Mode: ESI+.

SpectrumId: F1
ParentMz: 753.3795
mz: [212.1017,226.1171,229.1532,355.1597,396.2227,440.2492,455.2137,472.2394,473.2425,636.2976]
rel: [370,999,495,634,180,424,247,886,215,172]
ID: C33H53N8O12+; most likely C33H52N8O12 as [M+H]+. No structure assigned. Retention time: 234 s.
Peak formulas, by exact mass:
  m/z 229.1532 C11H21N2O3+
  m/z 226.1171 C10H16N3O3+
  m/z 212.1017 C9H14N3O3+

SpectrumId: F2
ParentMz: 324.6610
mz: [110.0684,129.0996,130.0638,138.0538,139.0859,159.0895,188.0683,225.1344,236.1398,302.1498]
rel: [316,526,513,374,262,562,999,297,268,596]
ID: No annotation. Retention time: 157 s.

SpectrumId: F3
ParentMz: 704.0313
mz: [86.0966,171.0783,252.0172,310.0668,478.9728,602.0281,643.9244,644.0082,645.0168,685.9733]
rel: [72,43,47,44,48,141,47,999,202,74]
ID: Neutral losses: C2H4O2 to 644.0082. By mass alone: 86.0966 C5H12N+. Retention time: 498 s.

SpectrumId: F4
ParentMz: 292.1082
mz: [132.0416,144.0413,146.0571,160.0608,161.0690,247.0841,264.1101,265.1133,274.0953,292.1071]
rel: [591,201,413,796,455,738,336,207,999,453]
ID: C17H14N3O2+; most likely C17H13N3O2 as [M+H]+. No structure assigned. Likely class: Diazanaphthalenes. A better scan would help confirm this. Retention time: 291 s.
Peak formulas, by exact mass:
  m/z 292.1071 precursor
  m/z 274.0953 C17H12N3O+
  m/z 264.1101 C16H14N3O+
  m/z 247.0841 C16H11N2O+
  m/z 161.0690 C9H9N2O+
Possible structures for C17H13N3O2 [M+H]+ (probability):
  O=C1Nc2ccccc2C1Cc1nc2ccccc2c(=O)[nH]1 (in silico), p=0.11
  O=c1c2ccccc2nc2n1C1Nc3ccccc3C1(O)C2, p=0.07
  something else, p=0.82

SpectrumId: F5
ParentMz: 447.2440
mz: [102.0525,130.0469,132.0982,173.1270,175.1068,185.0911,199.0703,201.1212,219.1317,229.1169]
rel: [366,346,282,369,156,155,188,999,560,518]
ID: C19H35N4O8+; most likely C19H34N4O8 as [M+H]+. No structure assigned. A better scan would help confirm this. Retention time: 133 s.
Peak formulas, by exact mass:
  m/z 229.1169 C10H17N2O4+
  m/z 219.1317 C9H19N2O4+
  m/z 201.1212 C9H17N2O3+
  m/z 199.0703 C8H11N2O4+
  m/z 185.0911 C8H13N2O3+
  m/z 175.1068 C7H15N2O3+
  m/z 173.1270 C8H17N2O2+

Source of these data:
Source: Staphylococcus aureus
MS platform: impact
Run details: time: 1.0 h; strain: LAC; medium: CA-MHB; method: positive polarity, MS2
Study: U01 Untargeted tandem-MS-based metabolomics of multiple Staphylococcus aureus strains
